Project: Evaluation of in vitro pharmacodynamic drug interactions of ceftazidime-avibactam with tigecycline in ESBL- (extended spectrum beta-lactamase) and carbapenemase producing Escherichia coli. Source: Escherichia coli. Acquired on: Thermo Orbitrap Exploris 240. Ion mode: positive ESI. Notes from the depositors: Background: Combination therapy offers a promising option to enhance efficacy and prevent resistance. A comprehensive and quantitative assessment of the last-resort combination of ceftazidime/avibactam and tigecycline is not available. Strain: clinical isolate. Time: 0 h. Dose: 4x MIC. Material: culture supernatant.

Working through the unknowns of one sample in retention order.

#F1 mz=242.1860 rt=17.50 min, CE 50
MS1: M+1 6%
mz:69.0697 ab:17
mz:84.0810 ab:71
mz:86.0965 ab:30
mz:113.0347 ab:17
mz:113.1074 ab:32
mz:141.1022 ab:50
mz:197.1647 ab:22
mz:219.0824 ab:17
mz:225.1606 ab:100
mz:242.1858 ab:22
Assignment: Ion C12H24N3O2+, likely [M+H]+ of C12H23N3O2; structure open. (p = 0.72).
Chance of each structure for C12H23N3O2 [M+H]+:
  3-(4-aminobutyl)-6-(2-methylpropyl)piperazine-2,5-dione, CC(C)CC1NC(=O)C(CCCCN)NC1=O (34%)
  3-(4-aminobutyl)-6-[(2S)-butan-2-yl]piperazine-2,5-dione, CCC(C)C1NC(=O)C(CCCCN)NC1=O (in silico) (12%)
  none of these (54%)
Peak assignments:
  m/z 242.1858 C12H24N3O2+ (precursor)
  m/z 197.1647 C11H21N2O+ (CH3NO lost)
  m/z 141.1022 C7H13N2O+
  m/z 113.1074 C6H13N2+
  m/z 113.0347 C4H5N2O2+
  m/z 86.0965 C5H12N+
  m/z 84.0810 C5H10N+
  m/z 69.0697 C5H9+

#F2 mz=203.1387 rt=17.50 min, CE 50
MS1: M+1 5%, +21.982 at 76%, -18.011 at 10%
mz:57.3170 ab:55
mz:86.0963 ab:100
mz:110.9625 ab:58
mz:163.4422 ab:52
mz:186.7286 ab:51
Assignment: Composition C9H19N2O3+; not identified further. This scan alone may not settle the call. Some main peaks are unassigned, so the spectrum may be mixed.

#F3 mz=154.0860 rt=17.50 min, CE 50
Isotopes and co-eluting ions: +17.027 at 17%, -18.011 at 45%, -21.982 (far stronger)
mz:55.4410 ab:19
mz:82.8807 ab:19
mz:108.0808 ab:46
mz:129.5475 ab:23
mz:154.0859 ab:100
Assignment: Composition C8H12NO2+; not identified further. This scan alone may not settle the call.

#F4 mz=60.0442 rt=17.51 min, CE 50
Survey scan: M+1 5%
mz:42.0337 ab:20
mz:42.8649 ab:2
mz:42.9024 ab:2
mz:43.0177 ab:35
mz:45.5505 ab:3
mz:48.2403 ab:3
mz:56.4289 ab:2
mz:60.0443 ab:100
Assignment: Composition C2H6NO+; not identified further. (p = 0.99).
Peak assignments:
  m/z 60.0443 C2H6NO+ (precursor)
  m/z 43.0177 C2H3O+ (NH3 lost)
  m/z 42.0337 C2H4N+ (H2O lost)

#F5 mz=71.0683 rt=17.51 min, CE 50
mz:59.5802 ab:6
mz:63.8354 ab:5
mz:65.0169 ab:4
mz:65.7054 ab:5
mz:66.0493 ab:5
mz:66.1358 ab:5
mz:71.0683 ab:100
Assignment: Composition C4H8N+; not identified further. What was isolated is the M+1 isotope of that ion.

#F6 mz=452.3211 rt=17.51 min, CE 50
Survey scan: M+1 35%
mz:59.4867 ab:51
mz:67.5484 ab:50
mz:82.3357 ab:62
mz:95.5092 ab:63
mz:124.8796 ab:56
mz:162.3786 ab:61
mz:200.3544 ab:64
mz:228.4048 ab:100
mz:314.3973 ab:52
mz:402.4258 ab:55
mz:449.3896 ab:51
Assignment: Best ion formula, uncertain: C22H46NO8+. This scan alone may not settle the call. Some main peaks are unassigned, so the spectrum may be mixed.

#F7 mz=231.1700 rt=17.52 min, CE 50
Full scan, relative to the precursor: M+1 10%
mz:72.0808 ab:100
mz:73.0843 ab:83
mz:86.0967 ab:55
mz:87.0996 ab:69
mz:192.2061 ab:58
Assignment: Tentatively ValylIsoleucine, CCC(C)C(NC(=O)C(N)C(C)C)C(=O)O or a related isomer (C11H22N2O3, [M+H]+). Some main peaks are unassigned, so the spectrum may be mixed.

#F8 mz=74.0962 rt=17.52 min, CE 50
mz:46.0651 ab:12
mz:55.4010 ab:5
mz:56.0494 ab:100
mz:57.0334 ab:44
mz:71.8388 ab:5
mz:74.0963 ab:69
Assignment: Ion C4H12N+, likely [M+H]+ of C4H11N; structure open. The spectrum may be mixed.
